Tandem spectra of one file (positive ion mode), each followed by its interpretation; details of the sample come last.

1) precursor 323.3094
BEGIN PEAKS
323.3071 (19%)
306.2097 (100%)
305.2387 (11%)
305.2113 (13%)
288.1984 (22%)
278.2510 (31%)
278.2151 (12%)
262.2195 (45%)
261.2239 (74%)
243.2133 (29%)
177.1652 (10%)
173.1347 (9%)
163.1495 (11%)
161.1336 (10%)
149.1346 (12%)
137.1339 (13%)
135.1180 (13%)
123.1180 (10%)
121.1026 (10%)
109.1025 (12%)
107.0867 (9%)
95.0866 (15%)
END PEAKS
Precursor loses C2H7N to 278.2510. Small ions: 149.1346 C11H17+, 137.1339 C10H17+, 135.1180 C10H15+, 123.1180 C9H15+, 121.1026 C9H13+, 109.1025 C8H13+, 107.0867 C8H11+, 95.0866 C7H11+. Observed at 5.9 min.

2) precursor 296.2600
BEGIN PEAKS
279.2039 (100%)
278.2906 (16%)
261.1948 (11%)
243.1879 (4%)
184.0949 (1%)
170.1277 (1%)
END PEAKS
Best ion formula, uncertain: C18H34NO2+. This ion alone may not settle the call. Much of the strong signal is not assigned to this ion. Observed at 6.4 min.

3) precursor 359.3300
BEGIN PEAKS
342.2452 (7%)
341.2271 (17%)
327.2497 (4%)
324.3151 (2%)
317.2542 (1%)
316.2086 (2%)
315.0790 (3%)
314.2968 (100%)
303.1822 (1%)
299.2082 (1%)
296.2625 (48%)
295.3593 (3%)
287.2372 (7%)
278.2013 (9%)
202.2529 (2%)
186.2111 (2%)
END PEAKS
Formula candidates: C20H43N2O3+, score 0.27. Observed at 6.6 min.

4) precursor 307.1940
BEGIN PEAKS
290.2145 (49%)
275.1671 (13%) (C17H23O3+ (loss of CH4O))
262.2194 (6%)
247.1720 (20%) (C16H23O2+ (loss of C2H4O2))
219.1037 (14%) (C13H15O3+ (loss of C5H12O))
213.0568 (37%)
209.1669 (15%)
192.1404 (18%)
191.1085 (12%) (C12H15O2+ (loss of C6H12O2))
170.1193 (67%)
164.1087 (16%)
153.0926 (18%) (C9H13O2+ (loss of C9H14O2))
152.1085 (21%)
142.1241 (17%)
138.1291 (5%)
135.0819 (16%) (C9H11O+ (loss of C9H16O3))
125.0974 (16%) (C8H13O+ (loss of C10H14O3))
124.1134 (6%)
121.0297 (100%) (C7H5O2+ (loss of C11H22O2))
115.0402 (15%) (C5H7O3+ (loss of C13H20O))
107.0867 (17%) (C8H11+)
97.1023 (6%) (C7H13+)
END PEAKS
Best ion formula, uncertain: C18H27O4+. Estimated probability 0.65. Observed at 7.3 min.

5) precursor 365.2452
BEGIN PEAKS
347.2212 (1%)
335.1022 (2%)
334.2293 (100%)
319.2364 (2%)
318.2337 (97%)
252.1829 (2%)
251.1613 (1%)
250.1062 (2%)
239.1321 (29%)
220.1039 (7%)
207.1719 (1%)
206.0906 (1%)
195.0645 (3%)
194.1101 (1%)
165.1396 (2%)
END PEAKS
Formula candidates: C20H33N2O4+, score 0.69. Top candidate: [M+H]+ of C20H32N2O4. Observed at 7.8 min.

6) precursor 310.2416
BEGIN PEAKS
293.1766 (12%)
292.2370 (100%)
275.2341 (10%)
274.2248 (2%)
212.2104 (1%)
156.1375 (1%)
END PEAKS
Best ion formula, uncertain: C18H32NO3+. This ion alone may not settle the call. Much of the strong signal is not assigned to this ion. Observed at 8.2 min.

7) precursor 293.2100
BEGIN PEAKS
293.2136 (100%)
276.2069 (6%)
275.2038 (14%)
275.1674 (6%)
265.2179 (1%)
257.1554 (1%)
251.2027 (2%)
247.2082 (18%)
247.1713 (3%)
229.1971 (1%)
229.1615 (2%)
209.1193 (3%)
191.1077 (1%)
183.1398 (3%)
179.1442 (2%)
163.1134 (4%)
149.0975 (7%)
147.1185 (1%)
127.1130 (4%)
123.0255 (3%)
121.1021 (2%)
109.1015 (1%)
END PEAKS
No annotation. Observed at 8.3 min.

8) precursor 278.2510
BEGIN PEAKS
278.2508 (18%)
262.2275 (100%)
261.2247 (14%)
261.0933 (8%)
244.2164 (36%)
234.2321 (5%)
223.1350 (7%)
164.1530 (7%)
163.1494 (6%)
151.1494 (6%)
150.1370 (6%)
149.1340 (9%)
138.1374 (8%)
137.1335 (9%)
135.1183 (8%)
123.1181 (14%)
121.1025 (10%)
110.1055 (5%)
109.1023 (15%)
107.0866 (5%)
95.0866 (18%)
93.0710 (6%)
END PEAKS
Composition C18H32NO+; not identified further. This scan alone may not settle the call. Observed at 8.5 min.

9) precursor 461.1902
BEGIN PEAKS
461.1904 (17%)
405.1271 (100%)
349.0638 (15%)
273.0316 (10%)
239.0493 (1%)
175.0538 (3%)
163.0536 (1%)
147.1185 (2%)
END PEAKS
Formula candidates: C28H30O4P+, score 0.68. Top candidate: [M+H]+ of C28H29O4P. If C28H30O4P+: peaks explained: 405.1271 C24H22O4P+, 349.0638 C20H14O4P+, 273.0316 C14H10O4P+. Precursor loses C4H8 to 405.1271. Observed at 10.0 min.

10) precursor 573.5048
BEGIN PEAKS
556.4777 (46%) (C36H62NO3+ (loss of NH3))
555.4944 (25%) (C36H63N2O2+ (loss of H2O))
539.4528 (26%)
538.4664 (62%) (C36H60NO2+ (loss of H2O + NH3))
521.4410 (53%)
459.3995 (53%)
458.4045 (52%) (C30H52NO2+ (loss of C6H13NO))
442.3721 (100%) (C29H48NO2+ (loss of C7H17NO))
441.3773 (28%) (C30H49O2+ (loss of C6H16N2O))
425.3450 (71%)
424.3620 (48%)
407.3347 (49%) (C24H43N2O3+ (loss of C12H22))
388.3614 (57%) (C26H46NO+ (loss of C10H19NO2))
371.3333 (26%)
332.2984 (21%) (C22H38NO+)
316.2666 (24%) (C21H34NO+)
277.2199 (18%) (C18H29O2+)
261.2221 (16%)
196.1712 (29%) (C12H22NO+)
179.1444 (17%) (C12H19O+)
170.1191 (57%) (C9H16NO2+)
161.1341 (18%) (C12H17+)
END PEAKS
Best ion formula, uncertain: C36H65N2O3+. Estimated probability 0.63. Observed at 10.0 min.

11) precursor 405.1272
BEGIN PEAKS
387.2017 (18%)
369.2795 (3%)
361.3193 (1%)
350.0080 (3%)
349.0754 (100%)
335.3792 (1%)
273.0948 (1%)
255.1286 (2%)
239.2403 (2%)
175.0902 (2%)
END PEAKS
Formula candidates: C20H23Cl2N4O+, score 0.10. Observed at 10.1 min.

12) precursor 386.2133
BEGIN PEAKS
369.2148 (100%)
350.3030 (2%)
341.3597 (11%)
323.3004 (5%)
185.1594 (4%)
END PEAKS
Formula candidates: C26H28NO2+, score 0.28. Observed at 10.9 min.

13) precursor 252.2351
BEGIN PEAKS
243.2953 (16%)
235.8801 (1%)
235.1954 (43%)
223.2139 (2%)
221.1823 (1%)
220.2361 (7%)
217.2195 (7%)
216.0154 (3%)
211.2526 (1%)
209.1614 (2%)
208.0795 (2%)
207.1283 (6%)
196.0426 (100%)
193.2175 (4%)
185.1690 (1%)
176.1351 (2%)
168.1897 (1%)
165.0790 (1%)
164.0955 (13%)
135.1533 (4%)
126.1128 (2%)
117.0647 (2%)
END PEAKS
Best ion formula, uncertain: C16H30NO+. This ion alone may not settle the call. Much of the strong signal is not assigned to this ion. Observed at 11.5 min.

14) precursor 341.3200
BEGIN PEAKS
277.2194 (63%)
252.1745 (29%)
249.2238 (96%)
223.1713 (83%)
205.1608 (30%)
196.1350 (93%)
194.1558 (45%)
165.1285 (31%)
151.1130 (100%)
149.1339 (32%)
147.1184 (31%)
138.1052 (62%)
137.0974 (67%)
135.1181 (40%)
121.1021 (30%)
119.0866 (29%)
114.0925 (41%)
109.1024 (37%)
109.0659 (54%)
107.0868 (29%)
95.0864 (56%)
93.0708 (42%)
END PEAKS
Formula candidates: C20H41N2O2+, score 0.10. Small ions: 149.1339 C11H17+, 147.1184 C11H15+, 135.1181 C10H15+, 119.0866 C9H11+, 109.1024 C8H13+, 107.0868 C8H11+, 95.0864 C7H11+, 93.0708 C7H9+. Observed at 11.6 min.

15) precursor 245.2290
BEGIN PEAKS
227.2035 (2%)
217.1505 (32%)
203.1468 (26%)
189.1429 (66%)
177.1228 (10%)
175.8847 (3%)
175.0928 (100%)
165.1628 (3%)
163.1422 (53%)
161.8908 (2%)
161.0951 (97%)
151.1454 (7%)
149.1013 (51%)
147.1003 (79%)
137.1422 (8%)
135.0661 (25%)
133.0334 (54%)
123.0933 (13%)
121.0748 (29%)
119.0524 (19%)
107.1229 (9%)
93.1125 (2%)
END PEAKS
Composition C18H29+; not identified further. This scan alone may not settle the call. Much of the strong signal is not assigned to this ion. Observed at 12.2 min.

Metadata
Source: Mus musculus
Mass spectrometer: LTQ Orbitrap Velos
Preparation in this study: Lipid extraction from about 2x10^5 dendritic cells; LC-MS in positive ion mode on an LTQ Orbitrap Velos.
Time: 0 h
Material: dendritic cells
Treatment: untreated
Method: lipidomics, positive mode, LTQ Orbitrap Velos
Dataset: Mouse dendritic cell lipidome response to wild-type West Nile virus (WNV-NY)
